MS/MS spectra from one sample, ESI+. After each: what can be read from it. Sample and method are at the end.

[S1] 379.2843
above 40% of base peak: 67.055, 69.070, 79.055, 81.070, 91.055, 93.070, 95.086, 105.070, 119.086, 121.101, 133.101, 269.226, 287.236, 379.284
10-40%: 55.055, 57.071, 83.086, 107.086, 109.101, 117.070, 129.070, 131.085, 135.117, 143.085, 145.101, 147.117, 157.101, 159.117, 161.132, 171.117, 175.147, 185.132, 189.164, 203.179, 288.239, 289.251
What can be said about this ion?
Tentatively the lipid MG 20:4 (C23H38O4, [M+H]+). Confidence 0.55. Retention 5 s.
Fragment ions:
  m/z 379.284 C23H39O4+ (precursor)
  m/z 287.236 C20H31O+
  m/z 269.226 C20H29+
  m/z 189.164 C14H21+
  m/z 185.132 C14H17+
  m/z 171.117 C13H15+
  m/z 161.132 C12H17+
  m/z 159.117 C12H15+
  m/z 157.101 C12H13+
  m/z 147.117 C11H15+
  m/z 145.101 C11H13+
  m/z 143.085 C11H11+
  m/z 135.117 C10H15+
  m/z 133.101 C10H13+
  m/z 131.085 C10H11+
  m/z 129.070 C10H9+
  m/z 121.101 C9H13+
  m/z 119.086 C9H11+
  m/z 117.070 C9H9+
  m/z 109.101 C8H13+
  m/z 107.086 C8H11+
  m/z 105.070 C8H9+
  m/z 95.086 C7H11+
  m/z 93.070 C7H9+
  m/z 91.055 C7H7+
  m/z 83.086 C6H11+
  m/z 81.070 C6H9+
  m/z 79.055 C6H7+
  m/z 69.070 C5H9+
  m/z 67.055 C5H7+
  m/z 57.071 C4H9+
  m/z 55.055 C4H7+

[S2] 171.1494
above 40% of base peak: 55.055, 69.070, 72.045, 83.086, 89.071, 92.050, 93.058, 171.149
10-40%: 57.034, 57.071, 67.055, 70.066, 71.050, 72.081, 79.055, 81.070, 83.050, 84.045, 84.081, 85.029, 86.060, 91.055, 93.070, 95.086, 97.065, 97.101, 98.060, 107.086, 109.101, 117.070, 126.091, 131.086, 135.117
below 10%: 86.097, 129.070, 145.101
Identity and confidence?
Best ion formula, uncertain: C9H19N2O+. Confidence 0.54. Retention 6 s.
Fragment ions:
  m/z 171.149 C9H19N2O+ (precursor)
  m/z 126.091 C7H12NO+
  m/z 109.101 C8H13+
  m/z 107.086 C8H11+
  m/z 98.060 C5H8NO+
  m/z 97.101 C7H13+
  m/z 97.065 C6H9O+
  m/z 95.086 C7H11+
  m/z 93.070 C7H9+
  m/z 93.058 C6H7N+•
  m/z 92.050 C6H6N+
  m/z 91.055 C7H7+
  m/z 89.071 C3H9N2O+
  m/z 86.097 C5H12N+
  m/z 86.060 C4H8NO+
  m/z 84.081 C5H10N+
  m/z 84.045 C4H6NO+
  m/z 83.086 C6H11+
  m/z 83.050 C5H7O+
  m/z 81.070 C6H9+
  m/z 79.055 C6H7+
  m/z 72.081 C4H10N+
  m/z 72.045 C3H6NO+
  m/z 71.050 C4H7O+
  m/z 70.066 C4H8N+
  m/z 69.070 C5H9+
  m/z 67.055 C5H7+
  m/z 57.071 C4H9+
  m/z 57.034 C3H5O+
  m/z 55.055 C4H7+

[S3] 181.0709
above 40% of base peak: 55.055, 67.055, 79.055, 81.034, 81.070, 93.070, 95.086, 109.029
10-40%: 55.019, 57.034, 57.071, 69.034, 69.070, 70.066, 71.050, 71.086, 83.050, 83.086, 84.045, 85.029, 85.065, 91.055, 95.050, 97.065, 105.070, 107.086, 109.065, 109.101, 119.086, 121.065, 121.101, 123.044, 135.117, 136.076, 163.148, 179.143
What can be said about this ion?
Small ions: 84.045 C4H6NO+, 71.050 C4H7O+, 70.066 C4H8N+, 57.034 C3H5O+. Retention 6 s.

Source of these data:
Source: Mus musculus
Acquired on: Q Exactive Plus
Study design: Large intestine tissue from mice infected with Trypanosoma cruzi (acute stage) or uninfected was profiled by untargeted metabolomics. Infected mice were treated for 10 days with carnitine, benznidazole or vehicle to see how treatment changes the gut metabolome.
Sample: intestine segment position: B; health: acute Chagas disease (T. cruzi infected); material: large intestine tissue; time: 10 days of treatment; treatment: carnitine
Project: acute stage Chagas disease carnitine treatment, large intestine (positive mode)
